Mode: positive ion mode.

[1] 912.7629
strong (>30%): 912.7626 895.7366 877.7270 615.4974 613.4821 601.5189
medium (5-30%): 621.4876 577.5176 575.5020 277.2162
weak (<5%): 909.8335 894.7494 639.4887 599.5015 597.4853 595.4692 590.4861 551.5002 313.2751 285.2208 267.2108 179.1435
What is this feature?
Ion formula probably C57H102NO7+. tR 9.2 min.
Annotated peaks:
277.2162 = C18H29O2+
575.5020 = C37H67O4+
577.5176 = C37H69O4+
601.5189 = C39H69O4+
613.4821 = C39H65O5+
615.4974 = C39H67O5+
877.7270 = C57H97O6+ (H2O + NH3 lost)
895.7366 = C57H99O7+ (NH3 lost)
912.7626 = C57H102NO7+ precursor

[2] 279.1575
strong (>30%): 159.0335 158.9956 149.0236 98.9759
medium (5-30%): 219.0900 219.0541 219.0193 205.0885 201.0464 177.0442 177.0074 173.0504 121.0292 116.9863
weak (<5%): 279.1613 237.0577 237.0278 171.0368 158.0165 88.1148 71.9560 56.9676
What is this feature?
Likely calcium adduct ion: CaC10H27N2O4+. tR 9.1 min.

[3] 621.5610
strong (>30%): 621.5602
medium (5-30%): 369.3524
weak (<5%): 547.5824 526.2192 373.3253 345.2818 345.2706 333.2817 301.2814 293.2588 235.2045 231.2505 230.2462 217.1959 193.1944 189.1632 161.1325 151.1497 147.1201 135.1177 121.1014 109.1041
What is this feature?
A weak lead: CE 16:2, C43H72O2, [M+H]+. tR 9.1 min.
Annotated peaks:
121.1014 = C9H13+
161.1325 = C12H17+
217.1959 = C16H25+
369.3524 = C27H45+
621.5602 = C43H73O2+ precursor

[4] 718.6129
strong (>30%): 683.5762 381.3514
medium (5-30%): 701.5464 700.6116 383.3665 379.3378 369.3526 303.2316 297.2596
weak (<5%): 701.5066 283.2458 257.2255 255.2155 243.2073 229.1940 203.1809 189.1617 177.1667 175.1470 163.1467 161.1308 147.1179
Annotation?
C48H80NO3+; most likely C48H76O3 as [M+NH4]+. No structure assigned. Likely class: Steroids and steroid derivatives. tR 9.1 min.
Annotated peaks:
257.2255 = C19H29+
297.2596 = C22H33+
303.2316 = C20H31O2+
369.3526 = C27H45+
379.3378 = C28H43+
381.3514 = C28H45+
383.3665 = C28H47+
683.5762 = C48H75O2+ (H2O + NH3 lost)

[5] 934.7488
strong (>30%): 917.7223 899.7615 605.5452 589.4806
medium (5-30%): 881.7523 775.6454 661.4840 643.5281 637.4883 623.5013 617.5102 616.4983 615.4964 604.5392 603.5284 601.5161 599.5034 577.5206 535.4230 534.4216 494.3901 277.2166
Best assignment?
Ion formula probably C57H101NNaO7+. This ion alone may not settle the call. tR 9.0 min.
Annotated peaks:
277.2166 = C18H29O2+
601.5161 = C37H70NaO4+
617.5102 = C37H70NaO5+
661.4840 = C41H66NaO5+
881.7523 = C56H99NO6+•
917.7223 = C57H98NaO7+ (NH3 lost)

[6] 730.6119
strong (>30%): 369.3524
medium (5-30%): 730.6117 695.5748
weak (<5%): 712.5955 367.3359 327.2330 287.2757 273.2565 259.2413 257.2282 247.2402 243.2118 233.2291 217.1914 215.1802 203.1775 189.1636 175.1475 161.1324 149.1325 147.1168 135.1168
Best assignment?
Probably CE 22:6;O, C49H76O3, as [M+NH4]+. tR 9.2 min.
Annotated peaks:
369.3524 = C27H45+
695.5748 = C49H75O2+ (H2O + NH3 lost)
730.6117 = C49H80NO3+ precursor

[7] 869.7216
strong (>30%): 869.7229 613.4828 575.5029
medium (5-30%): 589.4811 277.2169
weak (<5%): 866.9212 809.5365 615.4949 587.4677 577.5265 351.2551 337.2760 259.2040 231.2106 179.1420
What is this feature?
Ion formula probably C55H97O7+. tR 9.2 min.
Annotated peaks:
277.2169 = C18H29O2+
575.5029 = C37H67O4+
587.4677 = C37H63O5+
589.4811 = C37H65O5+
613.4828 = C39H65O5+
869.7229 = C55H97O7+ precursor

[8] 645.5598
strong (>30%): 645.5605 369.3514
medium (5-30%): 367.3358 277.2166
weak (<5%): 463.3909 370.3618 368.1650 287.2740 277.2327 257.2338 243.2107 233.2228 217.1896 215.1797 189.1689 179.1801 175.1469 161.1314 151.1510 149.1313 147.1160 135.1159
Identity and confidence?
A weak lead: CE 18:4, C45H72O2, [M+H]+. tR 9.1 min.
Annotated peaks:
277.2166 = C18H29O2+
367.3358 = C27H43+
369.3514 = C27H45+
645.5605 = C45H73O2+ precursor

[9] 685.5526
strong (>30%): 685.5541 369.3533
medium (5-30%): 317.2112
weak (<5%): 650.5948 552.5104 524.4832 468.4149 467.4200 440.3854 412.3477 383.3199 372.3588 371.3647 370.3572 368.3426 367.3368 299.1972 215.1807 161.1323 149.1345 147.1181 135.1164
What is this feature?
Ion formula probably C47H73O3+. This ion alone may not settle the call. tR 9.2 min.
Annotated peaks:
161.1323 = C12H17+
317.2112 = C20H29O3+
369.3533 = C27H45+
685.5541 = C47H73O3+ precursor

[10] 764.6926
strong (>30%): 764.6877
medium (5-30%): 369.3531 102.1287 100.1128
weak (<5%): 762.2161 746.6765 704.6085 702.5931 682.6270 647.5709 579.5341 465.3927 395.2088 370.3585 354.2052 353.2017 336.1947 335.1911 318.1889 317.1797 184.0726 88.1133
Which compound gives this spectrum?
Ion formula probably C51H90NO3+. This scan alone may not settle the call. tR 9.3 min.
Annotated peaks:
369.3531 = C27H45+
764.6877 = C51H90NO3+ precursor

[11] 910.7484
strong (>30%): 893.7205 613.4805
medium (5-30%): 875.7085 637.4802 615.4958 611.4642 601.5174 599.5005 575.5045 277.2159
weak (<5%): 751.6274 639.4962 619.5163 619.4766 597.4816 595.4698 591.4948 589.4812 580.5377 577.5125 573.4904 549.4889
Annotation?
C57H100NO7+; most likely C57H96O7 as [M+NH4]+. No structure assigned. Likely class: Glycerolipids. tR 9.1 min.
Annotated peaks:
277.2159 = C18H29O2+
575.5045 = C37H67O4+
589.4812 = C37H65O5+
601.5174 = C39H69O4+
613.4805 = C39H65O5+
637.4802 = C41H65O5+
893.7205 = C57H97O7+ (NH3 lost)

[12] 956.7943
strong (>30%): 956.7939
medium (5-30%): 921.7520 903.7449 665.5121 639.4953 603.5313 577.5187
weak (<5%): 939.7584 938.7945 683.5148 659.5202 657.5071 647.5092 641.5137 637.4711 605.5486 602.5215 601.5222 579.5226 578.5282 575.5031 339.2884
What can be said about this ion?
Ion formula probably C59H106NO8+. tR 9.0 min.
Annotated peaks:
339.2884 = C21H39O3+
575.5031 = C37H67O4+
577.5187 = C37H69O4+
601.5222 = C39H69O4+
605.5486 = C39H73O4+
637.4711 = C37H65O8+
641.5137 = C41H69O5+
657.5071 = C41H69O6+
903.7449 = C59H99O6+ (2 H2O + NH3 lost)
921.7520 = C59H101O7+ (H2O + NH3 lost)
956.7939 = C59H106NO8+ precursor

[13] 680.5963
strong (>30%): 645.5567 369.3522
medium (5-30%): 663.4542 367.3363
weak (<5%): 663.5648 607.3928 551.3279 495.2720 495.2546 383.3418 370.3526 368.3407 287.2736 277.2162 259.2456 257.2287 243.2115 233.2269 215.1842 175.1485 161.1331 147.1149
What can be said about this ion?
C45H78NO3+; most likely C45H74O3 as [M+NH4]+. No structure assigned. Likely class: Steroids and steroid derivatives. tR 9.2 min.
Annotated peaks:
277.2162 = C18H29O2+
367.3363 = C27H43+
369.3522 = C27H45+

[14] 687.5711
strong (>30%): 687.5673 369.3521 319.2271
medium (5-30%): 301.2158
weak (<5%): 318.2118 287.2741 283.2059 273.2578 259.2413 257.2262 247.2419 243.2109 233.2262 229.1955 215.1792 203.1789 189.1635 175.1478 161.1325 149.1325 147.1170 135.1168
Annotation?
Formula candidates: C47H75O3+ (97% of fragment height). Top candidate: [M+H]+ of C47H74O3. Under C47H75O3+: main product ions: 369.3521 C27H45+, 319.2271 C20H31O3+, 301.2158 C20H29O2+. tR 9.4 min.

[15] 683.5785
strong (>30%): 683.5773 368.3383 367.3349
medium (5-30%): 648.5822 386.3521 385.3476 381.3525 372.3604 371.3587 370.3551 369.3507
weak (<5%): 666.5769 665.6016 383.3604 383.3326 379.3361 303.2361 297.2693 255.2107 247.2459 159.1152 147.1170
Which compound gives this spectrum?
Ion formula probably C48H75O2+. tR 9.1 min.

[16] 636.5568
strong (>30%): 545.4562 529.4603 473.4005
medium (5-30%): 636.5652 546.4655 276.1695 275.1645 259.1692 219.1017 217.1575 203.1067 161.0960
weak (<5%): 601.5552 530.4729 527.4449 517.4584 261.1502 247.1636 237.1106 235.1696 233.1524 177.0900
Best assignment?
C39H74NO5+; most likely C39H70O5 as [M+NH4]+. No structure assigned. Some main peaks are unassigned, so the spectrum may be mixed. tR 9.0 min.

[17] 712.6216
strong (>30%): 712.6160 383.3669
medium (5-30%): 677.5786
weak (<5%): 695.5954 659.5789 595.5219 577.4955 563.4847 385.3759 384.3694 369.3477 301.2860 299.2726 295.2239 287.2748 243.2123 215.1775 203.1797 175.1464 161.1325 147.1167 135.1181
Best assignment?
Ion formula probably C46H82NO4+. tR 9.0 min.
Annotated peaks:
383.3669 = C28H47+
659.5789 = C46H75O2+ (2 H2O + NH3 lost)

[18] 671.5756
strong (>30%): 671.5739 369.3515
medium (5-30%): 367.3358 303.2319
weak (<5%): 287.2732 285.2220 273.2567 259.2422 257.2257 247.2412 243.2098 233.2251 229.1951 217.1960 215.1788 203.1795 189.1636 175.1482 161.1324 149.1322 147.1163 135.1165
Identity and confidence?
A weak lead: CE 20:5, C47H74O2, [M+H]+. tR 9.2 min.
Annotated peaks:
147.1163 = C11H15+
161.1324 = C12H17+
303.2319 = C20H31O2+
367.3358 = C27H43+
369.3515 = C27H45+
671.5739 = C47H75O2+ precursor

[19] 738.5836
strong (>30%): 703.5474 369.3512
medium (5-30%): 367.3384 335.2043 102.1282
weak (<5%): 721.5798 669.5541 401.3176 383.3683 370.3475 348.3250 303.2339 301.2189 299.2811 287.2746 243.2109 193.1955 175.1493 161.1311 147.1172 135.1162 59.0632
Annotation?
Neutral losses: H2O + NH3 to 703.5474. Low-mass fragments fit 102.1282 C6H16N+. tR 9.2 min.

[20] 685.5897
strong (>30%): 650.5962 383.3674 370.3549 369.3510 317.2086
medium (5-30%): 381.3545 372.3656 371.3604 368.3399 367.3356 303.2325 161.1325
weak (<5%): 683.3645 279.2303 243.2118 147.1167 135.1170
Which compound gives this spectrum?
Ion formula probably C48H77O2+. This ion alone may not settle the call. tR 9.4 min.

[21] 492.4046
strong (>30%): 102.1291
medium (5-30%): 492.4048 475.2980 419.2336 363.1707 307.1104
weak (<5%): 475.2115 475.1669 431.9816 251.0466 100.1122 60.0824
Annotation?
Ion formula probably C30H54NO4+. This scan alone may not settle the call. tR 9.0 min.

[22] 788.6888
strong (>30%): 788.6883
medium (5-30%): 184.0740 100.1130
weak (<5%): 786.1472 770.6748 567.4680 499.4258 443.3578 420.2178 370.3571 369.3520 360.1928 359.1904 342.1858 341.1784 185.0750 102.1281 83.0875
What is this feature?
Low-mass fragments fit 102.1281 C6H16N+, 100.1130 C6H14N+. tR 9.2 min.

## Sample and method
Sample origin: Rattus norvegicus
This injection: time: 52 weeks of diet; method: reversed phase LC-QTOF; genotype: low capacity runner; treatment: caloric restriction 40%; feeding state: Fast; material: plasma
Dataset: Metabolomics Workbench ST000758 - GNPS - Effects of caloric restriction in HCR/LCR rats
